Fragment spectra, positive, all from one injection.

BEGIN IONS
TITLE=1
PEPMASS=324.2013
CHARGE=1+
324.202 999 C14H30NO7+ (precursor)
241.003 118
133.086 162
103.039 651 C4H7O3+
89.060 289 C4H9O2+
87.044 249 C4H7O2+
86.097 219 C5H12N+
84.081 114 C5H10N+
72.081 125 C4H10N+
70.065 350 C4H8N+
END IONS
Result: Tentative composition C14H30NO7+. This ion alone may not settle the call. Elutes at 134 s.

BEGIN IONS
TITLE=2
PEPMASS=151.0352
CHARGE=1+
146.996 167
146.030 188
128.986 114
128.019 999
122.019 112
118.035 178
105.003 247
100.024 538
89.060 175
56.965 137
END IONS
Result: Reads as magnesium adduct ion (MgC5H7N2O2+). A better scan would help confirm this. Elutes at 126 s.

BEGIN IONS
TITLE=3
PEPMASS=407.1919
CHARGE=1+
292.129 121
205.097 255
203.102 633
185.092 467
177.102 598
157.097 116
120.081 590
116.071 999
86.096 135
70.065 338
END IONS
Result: Formula candidates: C19H27N4O6+, score 0.70. If right, neutral C19H26N4O6, [M+H]+. If C19H27N4O6+: assigned ions: 292.129 C14H18N3O4+, 205.097 C11H13N2O2+, 203.102 C8H15N2O4+, 185.092 C8H13N2O3+, 177.102 C10H13N2O+, 157.097 C7H13N2O2+, 120.081 C8H10N+, 116.071 C5H10NO2+, 86.096 C5H12N+, 70.065 C4H8N+. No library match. Elutes at 133 s.

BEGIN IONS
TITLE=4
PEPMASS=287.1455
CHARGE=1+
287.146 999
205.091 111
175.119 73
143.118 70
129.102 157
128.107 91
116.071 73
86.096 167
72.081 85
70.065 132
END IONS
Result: Fragments with one fitting formula: 86.096 C5H12N+, 72.081 C4H10N+, 70.065 C4H8N+. Formula: undetermined. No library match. Elutes at 130 s.

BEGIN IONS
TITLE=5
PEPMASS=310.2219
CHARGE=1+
310.222 999 C14H32NO6+ (precursor)
286.932 141
133.086 168
129.102 92
117.055 129 C5H9O3+
116.071 132 C5H10NO2+
89.060 395 C4H9O2+
86.096 140 C5H12N+
84.081 113 C5H10N+
70.065 583 C4H8N+
END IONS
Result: Tentative composition C14H32NO6+. A better scan would help confirm this. Elutes at 129 s.

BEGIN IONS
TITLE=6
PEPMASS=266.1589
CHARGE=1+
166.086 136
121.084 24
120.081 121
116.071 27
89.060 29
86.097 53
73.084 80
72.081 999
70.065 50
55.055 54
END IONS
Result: Fragments with one fitting formula: 120.081 C8H10N+, 86.097 C5H12N+, 72.081 C4H10N+, 55.055 C4H7+. Formula candidates: C11H24NO6+, score 0.16. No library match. Elutes at 123 s.

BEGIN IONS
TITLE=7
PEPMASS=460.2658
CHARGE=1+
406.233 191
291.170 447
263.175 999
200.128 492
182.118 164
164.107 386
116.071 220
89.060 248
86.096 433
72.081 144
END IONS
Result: Fragments with one fitting formula: 164.107 C10H14NO+, 116.071 C5H10NO2+, 89.060 C4H9O2+, 86.096 C5H12N+, 72.081 C4H10N+. Formula candidates: C21H38N3O8+, score 0.34. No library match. Elutes at 134 s.

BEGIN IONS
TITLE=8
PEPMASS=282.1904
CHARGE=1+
282.191 280 C12H28NO6+ (precursor)
265.165 21
177.112 222 C8H17O4+
133.086 383
89.060 999 C4H9O2+
87.044 38
END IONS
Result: Likely 18-Crown-6, C1COCCOCCOCCOCCOCCO1 (C12H24O6, [M+NH4]+). Class: Organooxygen compounds. Elutes at 129 s.
Chance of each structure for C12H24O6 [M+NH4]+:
18-Crown-6, C1COCCOCCOCCOCCOCCO1, p=79%
none of these, p=21%

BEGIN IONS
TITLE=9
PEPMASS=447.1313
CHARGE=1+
447.131 999 C18H24N4NaO6S+ (precursor)
262.105 191 C12H17NNaO4+
245.128 48 C14H17N2O2+
217.134 67 C13H17N2O+
203.103 56 C8H15N2O4+
146.069 61 C6H9N3Na+
127.037 295 C4H8NaO3+
120.081 63 C8H10N+
86.096 67 C5H12N+
70.065 204 C4H8N+
END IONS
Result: Likely formula C18H24N4O6S ([M+Na]+, ion C18H24N4NaO6S+). This ion alone may not settle the call. Elutes at 126 s.

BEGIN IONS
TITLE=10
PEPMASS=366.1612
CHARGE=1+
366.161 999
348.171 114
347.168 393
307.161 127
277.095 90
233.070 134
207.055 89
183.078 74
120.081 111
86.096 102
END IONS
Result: Fragments with one fitting formula: 120.081 C8H10N+, 86.096 C5H12N+. Formula: undetermined. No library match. Elutes at 124 s.

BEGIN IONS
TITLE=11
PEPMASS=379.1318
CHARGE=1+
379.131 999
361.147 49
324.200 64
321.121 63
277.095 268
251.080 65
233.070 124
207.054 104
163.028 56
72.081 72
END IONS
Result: Fragments with one fitting formula: 72.081 C4H10N+. Formula: undetermined. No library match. Elutes at 125 s.

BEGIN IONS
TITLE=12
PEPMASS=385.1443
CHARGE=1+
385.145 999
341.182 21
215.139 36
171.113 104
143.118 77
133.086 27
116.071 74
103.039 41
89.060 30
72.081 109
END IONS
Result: Fragments with one fitting formula: 171.113 C8H15N2O2+, 143.118 C7H15N2O+, 116.071 C5H10NO2+, 103.039 C4H7O3+, 89.060 C4H9O2+, 72.081 C4H10N+. Formula candidates: C13H25N2O11+, score 0.15. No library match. Elutes at 134 s.

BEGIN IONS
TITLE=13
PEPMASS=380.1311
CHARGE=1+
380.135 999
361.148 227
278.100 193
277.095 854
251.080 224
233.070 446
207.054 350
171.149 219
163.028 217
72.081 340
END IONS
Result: Fragments with one fitting formula: 171.149 C9H19N2O+, 72.081 C4H10N+. Formula: undetermined. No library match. Elutes at 123 s.

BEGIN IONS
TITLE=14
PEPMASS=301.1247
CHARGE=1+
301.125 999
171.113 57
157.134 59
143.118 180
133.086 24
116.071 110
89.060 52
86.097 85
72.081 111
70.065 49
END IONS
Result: Fragments with one fitting formula: 89.060 C4H9O2+, 86.097 C5H12N+, 72.081 C4H10N+, 70.065 C4H8N+. Formula candidates: C9H21N2O9+, score 0.10. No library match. Elutes at 130 s.

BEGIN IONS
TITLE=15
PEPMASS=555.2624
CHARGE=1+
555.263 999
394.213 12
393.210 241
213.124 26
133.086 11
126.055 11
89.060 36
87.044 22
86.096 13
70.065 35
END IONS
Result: Precursor loses C6H10O5 to 393.210. Fragments with one fitting formula: 89.060 C4H9O2+, 87.044 C4H7O2+, 86.096 C5H12N+, 70.065 C4H8N+. Formula: undetermined. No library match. Elutes at 133 s.

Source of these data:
Organism: Homo sapiens
Acquired on: Q Exactive
Study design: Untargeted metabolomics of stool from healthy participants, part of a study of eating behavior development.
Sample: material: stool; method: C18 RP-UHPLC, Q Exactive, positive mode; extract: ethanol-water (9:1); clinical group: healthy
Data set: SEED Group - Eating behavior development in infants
Keywords: Metabolomics
MassIVE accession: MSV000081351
